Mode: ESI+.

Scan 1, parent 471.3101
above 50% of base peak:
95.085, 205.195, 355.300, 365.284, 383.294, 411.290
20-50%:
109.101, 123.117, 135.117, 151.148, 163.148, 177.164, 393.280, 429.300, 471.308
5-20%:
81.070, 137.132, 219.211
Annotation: Ion C29H43O5+, likely [M+H]+ of C29H42O5; structure open. Retention 7.0 min.
Peak assignments: m/z 471.308 C29H43O5+ precursor; m/z 429.300 C27H41O4+; m/z 411.290 C27H39O3+; m/z 393.280 C27H37O2+; m/z 383.294 C26H39O2+; m/z 365.284 C26H37O+; m/z 355.300 C25H39O+; m/z 219.211 C16H27+; m/z 205.195 C15H25+; m/z 177.164 C13H21+; m/z 163.148 C12H19+; m/z 151.148 C11H19+; m/z 137.132 C10H17+; m/z 135.117 C10H15+; m/z 123.117 C9H15+; m/z 109.101 C8H13+; m/z 95.085 C7H11+; m/z 81.070 C6H9+
Candidates for C29H42O5 [M+H]+, with the chance of each: CCC1(C)CCCC2(C)C1CCC1(C)C2CC(OC(C)=O)C2(C)C3=C(C(=O)CC12)C(C)OC3=O 0.10; something else 0.90

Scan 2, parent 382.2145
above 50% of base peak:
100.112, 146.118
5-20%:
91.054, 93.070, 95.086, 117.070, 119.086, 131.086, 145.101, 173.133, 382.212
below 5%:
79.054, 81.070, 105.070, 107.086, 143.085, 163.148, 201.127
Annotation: Candidate ion formulas, none certain: C20H33NO4P+ (score 0.69, explains 100%); C21H33ClNO3+ (score 0.08, explains 100%). Under C20H33NO4P+: fragment formulas: 201.127 C14H17O+, 173.133 C13H17+, 163.148 C12H19+, 145.101 C11H13+, 131.086 C10H11+, 119.086 C9H11+, 117.070 C9H9+, 107.086 C8H11+, 105.070 C8H9+, 100.112 C6H14N+, 95.086 C7H11+, 93.070 C7H9+, 91.054 C7H7+, 81.070 C6H9+, 79.054 C6H7+. Retention 6.8 min.

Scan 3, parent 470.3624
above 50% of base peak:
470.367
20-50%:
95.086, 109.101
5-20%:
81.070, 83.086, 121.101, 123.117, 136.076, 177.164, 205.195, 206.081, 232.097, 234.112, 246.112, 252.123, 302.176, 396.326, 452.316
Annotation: Low-mass fragments fit 136.076 C8H10NO+, 123.117 C9H15+, 109.101 C8H13+, 95.086 C7H11+, 83.086 C6H11+, 81.070 C6H9+. Retention 6.6 min.

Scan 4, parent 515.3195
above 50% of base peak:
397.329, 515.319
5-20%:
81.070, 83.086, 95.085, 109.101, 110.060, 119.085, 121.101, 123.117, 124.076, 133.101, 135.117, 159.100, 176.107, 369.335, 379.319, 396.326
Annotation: Low-mass fragments fit 135.117 C10H15+, 124.076 C7H10NO+, 123.117 C9H15+, 119.085 C9H11+, 110.060 C6H8NO+, 109.101 C8H13+, 95.085 C7H11+, 83.086 C6H11+, 81.070 C6H9+. Retention 6.6 min.

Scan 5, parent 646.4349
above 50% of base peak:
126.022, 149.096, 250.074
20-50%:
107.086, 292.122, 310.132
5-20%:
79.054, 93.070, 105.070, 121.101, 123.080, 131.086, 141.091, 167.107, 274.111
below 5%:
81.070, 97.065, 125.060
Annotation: Low-mass fragments fit 149.096 C10H13O+, 141.091 C8H13O2+, 131.086 C10H11+, 123.080 C8H11O+, 107.086 C8H11+, 105.070 C8H9+, 93.070 C7H9+, 79.054 C6H7+. Candidate ion formulas, none certain: C34H64NO8S+ (score 0.14, explains 100%). Retention 6.7 min.

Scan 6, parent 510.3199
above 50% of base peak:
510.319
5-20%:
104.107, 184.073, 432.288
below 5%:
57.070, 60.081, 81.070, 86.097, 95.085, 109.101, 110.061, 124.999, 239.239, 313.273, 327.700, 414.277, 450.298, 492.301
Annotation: Tentatively the lipid LPC 16:1;O (C24H48NO8P, [M+H]+). Retention 6.6 min.
Peak assignments: m/z 510.319 C24H49NO8P+ precursor; m/z 450.298 C22H45NO6P+; m/z 432.288 C22H43NO5P+; m/z 414.277 C22H41NO4P+; m/z 313.273 C19H37O3+; m/z 184.073 C5H15NO4P+; m/z 124.999 C2H6O4P+; m/z 109.101 C8H13+; m/z 104.107 C5H14NO+; m/z 95.085 C7H11+; m/z 86.097 C5H12N+; m/z 81.070 C6H9+; m/z 60.081 C3H10N+

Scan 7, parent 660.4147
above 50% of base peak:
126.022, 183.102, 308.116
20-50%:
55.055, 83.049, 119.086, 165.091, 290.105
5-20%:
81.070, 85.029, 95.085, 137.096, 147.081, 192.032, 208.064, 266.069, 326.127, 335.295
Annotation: Low-mass fragments fit 137.096 C9H13O+, 119.086 C9H11+, 95.085 C7H11+, 85.029 C4H5O2+, 83.049 C5H7O+, 81.070 C6H9+, 55.055 C4H7+. Retention 6.7 min.

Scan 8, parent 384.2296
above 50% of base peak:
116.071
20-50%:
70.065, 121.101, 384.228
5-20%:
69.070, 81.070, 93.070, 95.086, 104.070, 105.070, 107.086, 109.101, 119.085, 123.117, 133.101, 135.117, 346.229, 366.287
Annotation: Low-mass fragments fit 135.117 C10H15+, 123.117 C9H15+, 119.085 C9H11+, 116.071 C5H10NO2+, 109.101 C8H13+, 107.086 C8H11+, 105.070 C8H9+, 104.070 C4H10NO2+, 95.086 C7H11+, 93.070 C7H9+, 81.070 C6H9+, 70.065 C4H8N+, 69.070 C5H9+. Candidate ion formulas, none certain: C20H35NO4P+ (score 0.25, explains 92%). Retention 6.8 min.

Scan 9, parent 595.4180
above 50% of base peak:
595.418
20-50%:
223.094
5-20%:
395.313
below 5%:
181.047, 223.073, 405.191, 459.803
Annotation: Ion C32H60NaO8+, likely [M+Na]+ of C32H60O8; structure open. Retention 7.0 min.
Peak assignments: m/z 595.418 C32H60NaO8+ precursor; m/z 395.313 C22H44NaO4+; m/z 223.094 C10H16NaO4+; m/z 181.047 C7H10NaO4+

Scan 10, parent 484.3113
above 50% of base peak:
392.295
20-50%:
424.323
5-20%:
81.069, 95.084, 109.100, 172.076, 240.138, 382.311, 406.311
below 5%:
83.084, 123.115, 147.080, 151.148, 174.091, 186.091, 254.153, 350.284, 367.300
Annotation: Tentative composition C22H46NO10+. The call may need more than this one scan. Retention 6.6 min.

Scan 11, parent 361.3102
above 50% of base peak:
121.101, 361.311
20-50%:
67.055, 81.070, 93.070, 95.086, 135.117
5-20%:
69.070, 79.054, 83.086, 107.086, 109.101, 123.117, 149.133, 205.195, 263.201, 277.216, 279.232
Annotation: Tentatively the lipid FA 24:3;O (C24H42O3, [M+H-H2O]+). Retention 6.6 min.
Peak assignments: m/z 361.311 C24H41O2+ precursor; m/z 279.232 C18H31O2+; m/z 277.216 C18H29O2+; m/z 263.201 C17H27O2+; m/z 205.195 C15H25+; m/z 149.133 C11H17+; m/z 135.117 C10H15+; m/z 123.117 C9H15+; m/z 109.101 C8H13+; m/z 107.086 C8H11+; m/z 95.086 C7H11+; m/z 93.070 C7H9+; m/z 83.086 C6H11+; m/z 81.070 C6H9+; m/z 79.054 C6H7+; m/z 69.070 C5H9+; m/z 67.055 C5H7+

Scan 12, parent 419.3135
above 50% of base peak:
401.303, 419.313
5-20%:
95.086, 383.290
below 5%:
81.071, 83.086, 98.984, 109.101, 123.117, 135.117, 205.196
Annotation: Ion formula C26H43O4+; adduct and structure open. Retention 6.6 min.

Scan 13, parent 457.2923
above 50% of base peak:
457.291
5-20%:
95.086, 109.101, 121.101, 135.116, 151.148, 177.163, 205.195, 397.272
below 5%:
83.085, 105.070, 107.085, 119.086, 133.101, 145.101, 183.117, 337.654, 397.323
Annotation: Tentative composition C26H42NaO5+. Retention 7.0 min.
Peak assignments: m/z 457.291 C26H42NaO5+ precursor; m/z 397.272 C24H38NaO3+; m/z 205.195 C15H25+; m/z 183.117 C14H15+; m/z 177.163 C13H21+; m/z 151.148 C11H19+; m/z 145.101 C11H13+; m/z 135.116 C10H15+; m/z 119.086 C9H11+; m/z 109.101 C8H13+; m/z 107.085 C8H11+; m/z 105.070 C8H9+; m/z 95.086 C7H11+; m/z 83.085 C6H11+

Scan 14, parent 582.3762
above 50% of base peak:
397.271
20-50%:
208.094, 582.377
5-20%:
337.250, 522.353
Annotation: Tentative composition C28H57NO9P+. A better scan would help confirm this. Retention 6.9 min.
Peak assignments: m/z 582.377 C28H57NO9P+ precursor; m/z 397.271 C19H42O6P+; m/z 337.250 C17H38O4P+

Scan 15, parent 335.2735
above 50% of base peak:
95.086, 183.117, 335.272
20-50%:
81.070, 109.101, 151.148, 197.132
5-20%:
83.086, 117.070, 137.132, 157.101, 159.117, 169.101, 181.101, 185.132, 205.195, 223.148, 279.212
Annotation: Tentative composition C25H35+. Retention 6.9 min.
Peak assignments: m/z 335.272 C25H35+ precursor; m/z 279.212 C21H27+; m/z 223.148 C17H19+; m/z 205.195 C15H25+; m/z 197.132 C15H17+; m/z 185.132 C14H17+; m/z 183.117 C14H15+; m/z 181.101 C14H13+; m/z 169.101 C13H13+; m/z 159.117 C12H15+; m/z 157.101 C12H13+; m/z 151.148 C11H19+; m/z 137.132 C10H17+; m/z 117.070 C9H9+; m/z 109.101 C8H13+; m/z 95.086 C7H11+; m/z 83.086 C6H11+; m/z 81.070 C6H9+

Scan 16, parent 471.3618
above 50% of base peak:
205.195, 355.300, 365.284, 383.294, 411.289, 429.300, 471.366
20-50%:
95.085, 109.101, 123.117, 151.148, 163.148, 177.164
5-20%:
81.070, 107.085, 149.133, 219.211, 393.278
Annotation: Low-mass fragments fit 163.148 C12H19+, 151.148 C11H19+, 149.133 C11H17+, 123.117 C9H15+, 109.101 C8H13+, 107.085 C8H11+, 95.085 C7H11+, 81.070 C6H9+. Retention 7.0 min.

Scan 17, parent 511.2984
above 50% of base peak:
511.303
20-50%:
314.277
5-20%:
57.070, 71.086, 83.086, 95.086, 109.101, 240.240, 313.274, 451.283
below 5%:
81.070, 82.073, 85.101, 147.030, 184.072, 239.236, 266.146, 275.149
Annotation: Low-mass fragments fit 109.101 C8H13+, 95.086 C7H11+, 85.101 C6H13+, 83.086 C6H11+, 81.070 C6H9+, 71.086 C5H11+, 57.070 C4H9+. Retention 6.7 min.

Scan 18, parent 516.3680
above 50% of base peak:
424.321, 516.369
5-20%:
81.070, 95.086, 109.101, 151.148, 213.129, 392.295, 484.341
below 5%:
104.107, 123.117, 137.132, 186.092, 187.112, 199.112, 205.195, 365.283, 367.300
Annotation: Ion C31H50NO5+, likely [M+H]+ of C31H49NO5; structure open. Retention 6.8 min.
Peak assignments: m/z 516.369 C31H50NO5+ precursor; m/z 484.341 C30H46NO4+; m/z 424.321 C28H42NO2+; m/z 367.300 C26H39O+; m/z 365.283 C26H37O+; m/z 205.195 C15H25+; m/z 199.112 C14H15O+; m/z 187.112 C13H15O+; m/z 186.092 C12H12NO+; m/z 151.148 C11H19+; m/z 137.132 C10H17+; m/z 123.117 C9H15+; m/z 109.101 C8H13+; m/z 104.107 C5H14NO+; m/z 95.086 C7H11+; m/z 81.070 C6H9+

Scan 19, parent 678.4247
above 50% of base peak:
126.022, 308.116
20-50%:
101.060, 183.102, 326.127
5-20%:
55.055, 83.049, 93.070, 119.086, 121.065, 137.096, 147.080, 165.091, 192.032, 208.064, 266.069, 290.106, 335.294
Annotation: Tentative composition C34H64NO10S+. Retention 6.6 min.
Peak assignments: m/z 335.294 C22H39O2+; m/z 326.127 C12H24NO7S+; m/z 308.116 C12H22NO6S+; m/z 290.106 C12H20NO5S+; m/z 266.069 C9H16NO6S+; m/z 208.064 C7H14NO4S+; m/z 192.032 C6H10NO4S+; m/z 183.102 C10H15O3+; m/z 165.091 C10H13O2+; m/z 147.080 C10H11O+; m/z 137.096 C9H13O+; m/z 126.022 C2H8NO3S+; m/z 121.065 C8H9O+; m/z 119.086 C9H11+; m/z 101.060 C5H9O2+; m/z 93.070 C7H9+; m/z 83.049 C5H7O+; m/z 55.055 C4H7+

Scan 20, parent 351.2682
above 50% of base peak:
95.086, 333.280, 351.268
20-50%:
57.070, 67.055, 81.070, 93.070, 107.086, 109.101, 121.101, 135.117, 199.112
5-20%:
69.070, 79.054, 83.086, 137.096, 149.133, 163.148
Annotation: Ion formula C25H35O+; adduct and structure open. Retention 6.8 min.
Peak assignments: m/z 351.268 C25H35O+ precursor; m/z 199.112 C14H15O+; m/z 163.148 C12H19+; m/z 149.133 C11H17+; m/z 137.096 C9H13O+; m/z 135.117 C10H15+; m/z 109.101 C8H13+; m/z 107.086 C8H11+; m/z 95.086 C7H11+; m/z 93.070 C7H9+; m/z 83.086 C6H11+; m/z 81.070 C6H9+; m/z 79.054 C6H7+; m/z 69.070 C5H9+; m/z 67.055 C5H7+; m/z 57.070 C4H9+

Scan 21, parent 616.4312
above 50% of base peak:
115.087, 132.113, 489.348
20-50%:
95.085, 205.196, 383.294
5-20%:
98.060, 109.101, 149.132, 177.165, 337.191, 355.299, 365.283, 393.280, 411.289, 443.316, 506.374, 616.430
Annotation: Low-mass fragments fit 149.132 C11H17+, 132.113 C5H14N3O+, 115.087 C5H11N2O+, 109.101 C8H13+, 98.060 C5H8NO+, 95.085 C7H11+. Retention 6.9 min.

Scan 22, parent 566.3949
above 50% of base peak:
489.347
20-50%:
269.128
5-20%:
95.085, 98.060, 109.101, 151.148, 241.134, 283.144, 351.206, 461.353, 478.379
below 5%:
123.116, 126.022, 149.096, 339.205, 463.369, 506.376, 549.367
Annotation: Tentative composition C34H52N3O4+. Retention 6.9 min.
Peak assignments: m/z 489.347 C32H45N2O2+; m/z 478.379 C31H48N3O+; m/z 461.353 C31H45N2O+; m/z 351.206 C22H27N2O2+; m/z 283.144 C17H19N2O2+; m/z 269.128 C16H17N2O2+; m/z 241.134 C15H17N2O+; m/z 151.148 C11H19+; m/z 149.096 C10H13O+; m/z 123.116 C9H15+; m/z 109.101 C8H13+; m/z 98.060 C5H8NO+; m/z 95.085 C7H11+

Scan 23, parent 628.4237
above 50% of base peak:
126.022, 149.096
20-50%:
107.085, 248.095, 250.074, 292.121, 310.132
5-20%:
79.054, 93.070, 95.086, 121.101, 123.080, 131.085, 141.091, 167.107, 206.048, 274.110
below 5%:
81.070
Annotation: Candidate ion formulas, none certain: C34H62NO7S+ (score 0.80, explains 100%). Under C34H62NO7S+: assigned ions: 310.132 C12H24NO6S+, 292.121 C12H22NO5S+, 274.110 C12H20NO4S+, 250.074 C9H16NO5S+, 248.095 C10H18NO4S+, 206.048 C7H12NO4S+, 167.107 C10H15O2+, 149.096 C10H13O+, 141.091 C8H13O2+, 131.085 C10H11+, 126.022 C2H8NO3S+, 123.080 C8H11O+, 107.085 C8H11+, 95.086 C7H11+, 93.070 C7H9+, 81.070 C6H9+, 79.054 C6H7+. Retention 6.8 min.

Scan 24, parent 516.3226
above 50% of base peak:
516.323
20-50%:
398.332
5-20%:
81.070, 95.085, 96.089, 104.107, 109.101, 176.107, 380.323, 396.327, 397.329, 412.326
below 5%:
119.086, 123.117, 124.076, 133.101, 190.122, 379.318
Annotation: Low-mass fragments fit 124.076 C7H10NO+, 123.117 C9H15+, 119.086 C9H11+, 109.101 C8H13+, 104.107 C5H14NO+, 95.085 C7H11+, 81.070 C6H9+. Retention 6.6 min.

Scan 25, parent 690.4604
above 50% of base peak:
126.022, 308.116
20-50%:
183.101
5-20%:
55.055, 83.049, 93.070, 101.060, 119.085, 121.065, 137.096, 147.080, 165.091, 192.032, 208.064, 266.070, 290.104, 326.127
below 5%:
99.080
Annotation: Low-mass fragments fit 137.096 C9H13O+, 121.065 C8H9O+, 119.085 C9H11+, 101.060 C5H9O2+, 93.070 C7H9+, 83.049 C5H7O+, 55.055 C4H7+. Candidate ion formulas, none certain: C36H68NO9S+ (score 0.18, explains 96%). Retention 7.0 min.

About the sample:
Source given for the study: environmental samples
MS platform: Q Exactive
Method: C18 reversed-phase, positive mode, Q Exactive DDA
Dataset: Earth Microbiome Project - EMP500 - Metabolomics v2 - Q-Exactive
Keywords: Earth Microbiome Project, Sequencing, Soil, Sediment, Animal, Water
